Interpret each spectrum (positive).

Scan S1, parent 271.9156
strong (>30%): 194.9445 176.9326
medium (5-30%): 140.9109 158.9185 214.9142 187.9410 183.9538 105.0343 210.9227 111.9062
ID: Reads as inorganic or metal-containing ion. (p = 0.65). Retention time: 805 s.

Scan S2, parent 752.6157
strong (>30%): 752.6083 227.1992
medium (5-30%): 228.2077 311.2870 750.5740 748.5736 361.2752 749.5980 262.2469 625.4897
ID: Unknown. Retention time: 691 s.

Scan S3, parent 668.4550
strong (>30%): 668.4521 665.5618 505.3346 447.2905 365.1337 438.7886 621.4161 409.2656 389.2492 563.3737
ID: Not annotated. Retention time: 740 s.

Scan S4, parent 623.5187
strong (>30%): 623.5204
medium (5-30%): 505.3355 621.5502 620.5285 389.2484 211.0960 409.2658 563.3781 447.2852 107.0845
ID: By mass alone: 107.0845 C8H11+. Retention time: 675 s.

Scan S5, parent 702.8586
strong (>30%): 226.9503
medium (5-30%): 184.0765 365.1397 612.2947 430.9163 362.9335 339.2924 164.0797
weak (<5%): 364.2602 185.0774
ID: Likely salt cluster ion: C7H14O21P2Na9+. This scan alone may not settle the call. (p = 0.79). Retention time: 795 s.

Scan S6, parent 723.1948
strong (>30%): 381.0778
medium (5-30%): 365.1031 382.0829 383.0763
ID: Tentative formulas, best first: C23H40N4O20P+ (score 0.39, explains 90%). Retention time: 17 s.

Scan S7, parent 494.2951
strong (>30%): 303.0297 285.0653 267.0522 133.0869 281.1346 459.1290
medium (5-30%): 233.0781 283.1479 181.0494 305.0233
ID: Unknown. Retention time: 242 s.

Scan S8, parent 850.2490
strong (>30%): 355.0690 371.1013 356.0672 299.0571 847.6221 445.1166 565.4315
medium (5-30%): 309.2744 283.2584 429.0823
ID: Reads as siloxane background ion. This scan alone may not settle the call. (p = 0.93). Retention time: 673 s.

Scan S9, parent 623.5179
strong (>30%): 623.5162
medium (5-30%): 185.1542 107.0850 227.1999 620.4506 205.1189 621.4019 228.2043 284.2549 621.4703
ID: By mass alone: 107.0850 C8H11+. Retention time: 627 s.

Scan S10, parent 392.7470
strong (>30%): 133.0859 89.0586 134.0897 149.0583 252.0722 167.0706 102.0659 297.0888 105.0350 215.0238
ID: By mass alone: 167.0706 C9H11O3+, 133.0859 C6H13O3+, 102.0659 C3H8N3O+, 89.0586 C4H9O2+. Often a marker: 133.0859 (polyethylene glycol unit), 89.0586 (polyethylene glycol unit); isomers are possible. Retention time: 230 s.

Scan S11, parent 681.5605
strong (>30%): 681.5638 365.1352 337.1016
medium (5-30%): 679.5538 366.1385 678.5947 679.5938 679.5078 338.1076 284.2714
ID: No confident match or formula. Retention time: 619 s.

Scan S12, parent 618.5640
strong (>30%): 283.2622 [C18H35O2+]
medium (5-30%): 227.1976 317.1690 284.2642 318.1759 311.2854 255.2288 219.0604 123.0863 615.4743
ID: Best ion formula, uncertain: C36H76NO6+. (p = 0.52). Retention time: 676 s.

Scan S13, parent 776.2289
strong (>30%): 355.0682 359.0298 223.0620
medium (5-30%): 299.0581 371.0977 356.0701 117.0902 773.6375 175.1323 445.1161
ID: Reads as siloxane background ion. This scan alone may not settle the call. (p = 0.93). Retention time: 634 s.

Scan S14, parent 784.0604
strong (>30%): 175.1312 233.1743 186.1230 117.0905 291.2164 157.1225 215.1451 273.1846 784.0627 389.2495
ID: By mass alone: 157.1225 C9H17O2+. Retention time: 588 s.

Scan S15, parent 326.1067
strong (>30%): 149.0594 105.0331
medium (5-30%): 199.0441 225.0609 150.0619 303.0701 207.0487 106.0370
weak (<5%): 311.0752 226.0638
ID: Tentative formulas, best first: C11H20NO10+ (score 0.68, explains 61%). If right, neutral C11H19NO10, [M+H]+. Assuming C11H20NO10+: fragment formulas: 225.0609 C7H13O8+, 207.0487 C7H11O7+, 199.0441 C5H11O8+, 149.0594 C9H9O2+, 105.0331 C7H5O+. Retention time: 382 s.

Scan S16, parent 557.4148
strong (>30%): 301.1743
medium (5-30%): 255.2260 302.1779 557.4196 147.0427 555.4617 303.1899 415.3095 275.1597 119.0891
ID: Not annotated. Retention time: 629 s.

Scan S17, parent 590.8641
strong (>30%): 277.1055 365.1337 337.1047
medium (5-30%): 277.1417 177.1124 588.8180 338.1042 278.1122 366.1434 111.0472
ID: Unassigned. Retention time: 253 s.

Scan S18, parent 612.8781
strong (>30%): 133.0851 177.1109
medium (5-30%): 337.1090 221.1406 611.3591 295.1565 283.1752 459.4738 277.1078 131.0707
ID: By mass alone: 131.0707 C6H11O3+. Retention time: 253 s.

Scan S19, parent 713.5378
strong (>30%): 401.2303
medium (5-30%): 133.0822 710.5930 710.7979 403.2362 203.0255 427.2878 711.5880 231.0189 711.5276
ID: Unknown. Retention time: 754 s.

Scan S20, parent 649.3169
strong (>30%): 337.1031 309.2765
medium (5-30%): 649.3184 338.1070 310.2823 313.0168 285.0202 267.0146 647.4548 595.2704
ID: Tentative formulas, best first: C29H49N2O14+ (score 0.12, explains 70%). Retention time: 538 s.

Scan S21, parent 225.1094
strong (>30%): 105.0332 [C7H5O+]
medium (5-30%): 149.0621 215.0227 197.0102 199.0477 121.1011 [C9H13+] 77.0398 103.0552 181.0426 105.0687 [C8H9+]
ID: Best ion formula, uncertain: C10H18NaO4+. The call may need more than this one scan. (p = 0.73). Retention time: 266 s.

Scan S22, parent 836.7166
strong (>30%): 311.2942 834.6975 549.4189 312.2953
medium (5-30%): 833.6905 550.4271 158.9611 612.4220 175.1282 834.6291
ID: No confident match or formula. Retention time: 779 s.

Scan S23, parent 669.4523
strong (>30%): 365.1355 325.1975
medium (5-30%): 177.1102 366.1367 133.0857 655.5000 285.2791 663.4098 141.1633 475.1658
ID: By mass alone: 141.1633 C10H21+, 133.0857 C6H13O3+. Retention time: 498 s.

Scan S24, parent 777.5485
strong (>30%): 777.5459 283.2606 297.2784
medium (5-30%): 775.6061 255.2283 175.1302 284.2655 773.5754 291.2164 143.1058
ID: Unassigned. Retention time: 712 s.

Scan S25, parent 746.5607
strong (>30%): 133.0856 [C6H13O3+] 746.5607 [C37H80NO13+ (precursor)] 177.1112 [C8H17O4+] 89.0596 [C4H9O2+]
medium (5-30%): 729.5342 [C37H77O13+ (loss of NH3)] 221.1374 [C10H21O5+] 183.2102 [C13H27+] 315.2877 [C19H39O3+] 271.2614 [C17H35O2+] 730.5350
ID: Best ion formula, uncertain: C37H80NO13+. (p = 0.53). Retention time: 452 s.
Ranked candidates for C37H76O13 [M+NH4]+: 28% CCCCCCCCCCCCCOCCOCCOCCOCCOCCOCCOCCOCCOCCOCCOCCOCCO | 4% CC(C)CCCCCCCCCCOCCOCCOCCOCCOCCOCCOCCOCCOCCOCCOCCOCCO | 3% CCCCCCC(CCCCC)COCCOCCOCCOCCOCCOCCOCCOCCOCCOCCOCCOCCO | 65% something else

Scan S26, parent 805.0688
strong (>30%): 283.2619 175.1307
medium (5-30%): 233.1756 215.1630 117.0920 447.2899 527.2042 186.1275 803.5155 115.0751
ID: By mass alone: 115.0751 C6H11O2+. Retention time: 603 s.

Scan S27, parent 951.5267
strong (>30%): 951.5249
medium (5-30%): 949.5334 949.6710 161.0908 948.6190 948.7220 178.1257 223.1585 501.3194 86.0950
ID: By mass alone: 161.0908 C6H13N2O3+. Retention time: 633 s.

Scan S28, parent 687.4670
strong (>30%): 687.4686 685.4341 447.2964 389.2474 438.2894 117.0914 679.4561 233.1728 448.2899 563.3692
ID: By mass alone: 117.0914 C6H13O2+. Retention time: 774 s.

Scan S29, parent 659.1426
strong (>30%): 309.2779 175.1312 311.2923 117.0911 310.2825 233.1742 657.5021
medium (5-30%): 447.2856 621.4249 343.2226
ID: By mass alone: 117.0911 C6H13O2+. Retention time: 744 s.

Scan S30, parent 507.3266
strong (>30%): 507.3273 [C27H48NaO7+ (precursor)]
medium (5-30%): 149.0595 [C9H9O2+]
weak (<5%): 127.0352 [C4H8NaO3+] 133.0845 243.1234 105.0323 [C7H5O+] 177.1156 171.0612 215.0913 [C10H15O5+] 175.0730 [C9H12NaO2+]
ID: Best ion formula, uncertain: C27H48NaO7+. This ion alone may not settle the call. (p = 0.74). Retention time: 446 s.

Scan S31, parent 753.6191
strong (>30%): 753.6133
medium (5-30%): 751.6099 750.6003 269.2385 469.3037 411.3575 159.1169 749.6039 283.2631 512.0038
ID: By mass alone: 159.1169 C12H15+. Retention time: 768 s.

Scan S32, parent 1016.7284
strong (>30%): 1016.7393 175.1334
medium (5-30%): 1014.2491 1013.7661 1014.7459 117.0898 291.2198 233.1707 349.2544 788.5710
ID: No confident match or formula. Retention time: 769 s.

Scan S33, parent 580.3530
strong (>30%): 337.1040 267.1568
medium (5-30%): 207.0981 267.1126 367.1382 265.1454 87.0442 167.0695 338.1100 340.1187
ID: By mass alone: 87.0442 C4H7O2+. Retention time: 205 s.

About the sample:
Sample origin: Homo sapiens
MS platform: maXis
Study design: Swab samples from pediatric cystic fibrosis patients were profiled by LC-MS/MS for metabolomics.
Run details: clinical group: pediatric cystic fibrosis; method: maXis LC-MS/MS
Data set: Pediatric CF samples
Keywords: Cystic fibrosis, pediatric
Accession: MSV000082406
